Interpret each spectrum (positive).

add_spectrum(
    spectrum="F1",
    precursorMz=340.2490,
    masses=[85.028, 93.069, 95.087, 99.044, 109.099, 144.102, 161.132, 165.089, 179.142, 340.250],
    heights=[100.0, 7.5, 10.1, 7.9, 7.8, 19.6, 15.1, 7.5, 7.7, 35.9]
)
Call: Probably CAR 12:2, C19H33NO4, as [M+H]+. Observed at 4.9 min.
Peaks: 85.028 C4H5O2+; 93.069 C7H9+; 99.044 C5H7O2+; 144.102 C7H14NO2+ loss of C12H20O2; 161.132 C12H17+ loss of C7H17NO4; 179.142 C12H19O+ loss of C7H15NO3; 340.250 C19H34NO4+ precursor

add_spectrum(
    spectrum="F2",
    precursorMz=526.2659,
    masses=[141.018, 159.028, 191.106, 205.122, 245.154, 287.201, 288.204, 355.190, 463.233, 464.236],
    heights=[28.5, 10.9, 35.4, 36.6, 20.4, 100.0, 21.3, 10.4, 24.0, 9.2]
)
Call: Ion C26H40NO10+, likely [M+NH4]+ of C26H36O10; structure open. Class: Prenol lipids. Observed at 5.1 min.
Peaks: 141.018 C6H5O4+; 159.028 C6H7O5+; 191.106 C12H15O2+; 205.122 C13H17O2+; 245.154 C16H21O2+; 287.201 C19H27O2+; 463.233 C25H35O8+ loss of CH5NO2

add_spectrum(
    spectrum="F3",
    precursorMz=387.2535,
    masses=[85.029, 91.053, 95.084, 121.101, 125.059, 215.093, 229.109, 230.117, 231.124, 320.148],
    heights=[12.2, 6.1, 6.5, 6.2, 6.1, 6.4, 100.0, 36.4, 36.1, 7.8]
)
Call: Tentative composition C24H35O4+. This spectrum alone may not be enough to confirm it. Much of the strong signal is not assigned to this ion. Observed at 5.1 min.

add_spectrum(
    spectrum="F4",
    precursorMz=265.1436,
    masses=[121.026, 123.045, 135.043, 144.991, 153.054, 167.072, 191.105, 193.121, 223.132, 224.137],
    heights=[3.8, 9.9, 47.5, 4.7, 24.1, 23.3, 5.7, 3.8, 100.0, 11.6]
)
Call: Ion C15H21O4+, likely [M+H]+ of C15H20O4; structure open. Observed at 5.5 min.
Peaks: 123.045 C7H7O2+ loss of C8H14O2; 135.043 C8H7O2+ loss of C7H14O2; 153.054 C8H9O3+ loss of C7H12O; 223.132 C13H19O3+ loss of C2H2O

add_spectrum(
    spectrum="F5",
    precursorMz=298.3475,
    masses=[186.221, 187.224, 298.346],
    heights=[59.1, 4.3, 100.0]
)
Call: Tentative composition C20H44N+. Class: Organonitrogen compounds. Observed at 5.5 min.
Peaks: 186.221 C12H28N+ loss of C8H16; 298.346 C20H44N+ precursor

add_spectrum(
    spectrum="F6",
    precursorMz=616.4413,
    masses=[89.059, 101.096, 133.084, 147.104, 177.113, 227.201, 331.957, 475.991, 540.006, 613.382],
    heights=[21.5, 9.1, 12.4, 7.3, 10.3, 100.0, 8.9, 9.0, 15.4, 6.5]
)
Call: Tentative composition C33H62NO9+. Observed at 5.8 min.
Peaks: 101.096 C6H13O+; 227.201 C14H27O2+

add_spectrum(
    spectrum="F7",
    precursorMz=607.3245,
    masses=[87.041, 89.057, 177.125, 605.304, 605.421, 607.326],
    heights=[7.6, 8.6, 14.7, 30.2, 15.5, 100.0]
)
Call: Tentative composition C34H48NaO8+. Observed at 6.0 min.

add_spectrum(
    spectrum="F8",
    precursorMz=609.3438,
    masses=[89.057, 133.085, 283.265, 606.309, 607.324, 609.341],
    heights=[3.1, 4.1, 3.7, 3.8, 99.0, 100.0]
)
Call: Formula candidates: C36H49O8+ (68% of fragment height). Observed at 6.7 min.

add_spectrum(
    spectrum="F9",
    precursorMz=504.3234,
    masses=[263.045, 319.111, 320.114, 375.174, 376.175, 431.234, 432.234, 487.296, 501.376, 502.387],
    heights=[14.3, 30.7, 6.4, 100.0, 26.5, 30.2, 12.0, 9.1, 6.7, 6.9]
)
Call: Ion C29H47NO4P+, likely [M+NH4]+ of C29H43O4P; structure open. Observed at 6.7 min.
Possible structures for C29H43O4P [M+NH4]+ (probability): CC(C)(C)c1cc2c(c(C(C)(C)C)c1)OP(=O)(O)Oc1c(cc(C(C)(C)C)cc1C(C)(C)C)C2 (0.36); something else (0.64)
Peaks: 263.045 C13H12O4P+; 375.174 C21H28O4P+ loss of C8H19N; 431.234 C25H36O4P+ loss of C4H11N; 487.296 C29H44O4P+ loss of NH3

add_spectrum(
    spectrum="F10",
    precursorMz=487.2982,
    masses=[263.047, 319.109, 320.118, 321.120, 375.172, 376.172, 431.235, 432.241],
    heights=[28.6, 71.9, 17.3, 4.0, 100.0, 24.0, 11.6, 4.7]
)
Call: [M+H]+ of C29H43O4P; best candidate, uncertain: CC(C)(C)c1cc2c(c(C(C)(C)C)c1)OP(=O)(O)Oc1c(cc(C(C)(C)C)cc1C(C)(C)C)C2. Class: Organic phosphoric acids and derivatives. Observed at 6.7 min.
Possible structures for C29H43O4P [M+H]+ (probability): CC(C)(C)c1cc2c(c(C(C)(C)C)c1)OP(=O)(O)Oc1c(cc(C(C)(C)C)cc1C(C)(C)C)C2 (0.53); CC(C)(C)c1ccc2c(C(C)(C)C)c1Cc1c(C(C)(C)C)ccc(c1C(C)(C)C)OP(=O)(O)O2 (0.04); COP1(=O)Oc2c(cc(C(C)(C)C)cc2C(C)(C)C)-c2cc(C(C)(C)C)cc(C(C)(C)C)c2O1 (0.04); CC(C)(C)c1cc2c(c(C(C)(C)C)c1)Cc1c(cc(C(C)(C)C)cc1C(C)(C)C)OP(=O)(O)O2 (0.04); something else (0.35)
Peaks: 319.109 C17H20O4P+ loss of C12H24; 320.118 C17H21O4P+•; 375.172 C21H28O4P+ loss of C8H16; 431.235 C25H36O4P+ loss of C4H8

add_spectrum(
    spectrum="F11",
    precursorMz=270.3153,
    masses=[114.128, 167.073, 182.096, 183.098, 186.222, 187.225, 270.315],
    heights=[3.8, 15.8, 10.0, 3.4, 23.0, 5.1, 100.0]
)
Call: Tentative composition C18H40N+. Observed at 7.0 min.

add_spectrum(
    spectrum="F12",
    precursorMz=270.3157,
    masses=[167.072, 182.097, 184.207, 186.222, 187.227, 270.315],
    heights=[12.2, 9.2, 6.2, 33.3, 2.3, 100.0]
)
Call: Tentative composition C18H40N+. Observed at 7.5 min.
Peaks: 184.207 C12H26N+ loss of C6H14; 186.222 C12H28N+ loss of C6H12; 270.315 C18H40N+ precursor

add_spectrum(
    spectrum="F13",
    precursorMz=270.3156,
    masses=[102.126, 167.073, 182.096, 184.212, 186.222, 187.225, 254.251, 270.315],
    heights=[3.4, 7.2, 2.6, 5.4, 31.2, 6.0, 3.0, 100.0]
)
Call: The ion is C18H40N+. This scan alone may not settle the call. Observed at 9.6 min.
Peaks: 102.126 C6H16N+ loss of C12H24; 186.222 C12H28N+ loss of C6H12; 270.315 C18H40N+ precursor

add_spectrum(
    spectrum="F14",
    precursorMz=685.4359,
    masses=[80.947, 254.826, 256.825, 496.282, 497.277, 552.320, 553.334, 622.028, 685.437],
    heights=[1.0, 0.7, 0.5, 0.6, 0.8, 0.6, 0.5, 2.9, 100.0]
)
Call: Tentative composition C42H63NaO4P+. Another ion of the same compound would help confirm this. Observed at 9.7 min.

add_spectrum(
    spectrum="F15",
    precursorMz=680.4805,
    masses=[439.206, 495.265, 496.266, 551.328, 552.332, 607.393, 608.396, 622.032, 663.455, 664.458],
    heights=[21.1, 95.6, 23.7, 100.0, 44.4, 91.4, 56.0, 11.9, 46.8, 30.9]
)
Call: [M+NH4]+ of C42H63O4P; probably Tris(2,4-di-tert-butylphenyl)phosphate, CC(C)(C)c1ccc(OP(=O)(Oc2ccc(C(C)(C)C)cc2C(C)(C)C)Oc2ccc(C(C)(C)C)cc2C(C)(C)C)c(C(C)(C)C)c1 or a near isomer. Class: Organic phosphoric acids and derivatives. Observed at 9.7 min.
Possible structures for C42H63O4P [M+NH4]+ (probability): Tris(2,4-di-tert-butylphenyl)phosphate, CC(C)(C)c1ccc(OP(=O)(Oc2ccc(C(C)(C)C)cc2C(C)(C)C)Oc2ccc(C(C)(C)C)cc2C(C)(C)C)c(C(C)(C)C)c1 (0.40); something else (0.60)
Peaks: 495.265 C30H40O4P+ loss of C12H27N; 551.328 C34H48O4P+ loss of C8H19N; 607.393 C38H56O4P+ loss of C4H11N; 608.396 C38H57O4P+•; 663.455 C42H64O4P+ loss of NH3; 664.458 C42H65O4P+•

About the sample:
Organism: Homo sapiens
Instrument: maXis
Preparation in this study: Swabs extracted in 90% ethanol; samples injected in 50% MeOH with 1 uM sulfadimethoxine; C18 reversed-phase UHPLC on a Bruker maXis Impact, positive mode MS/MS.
Sample: method: C18 RP-UHPLC, positive, Bruker maXis Impact; treatment: after probiotic supplement; clinical group: pregnant; material: urine
Dataset: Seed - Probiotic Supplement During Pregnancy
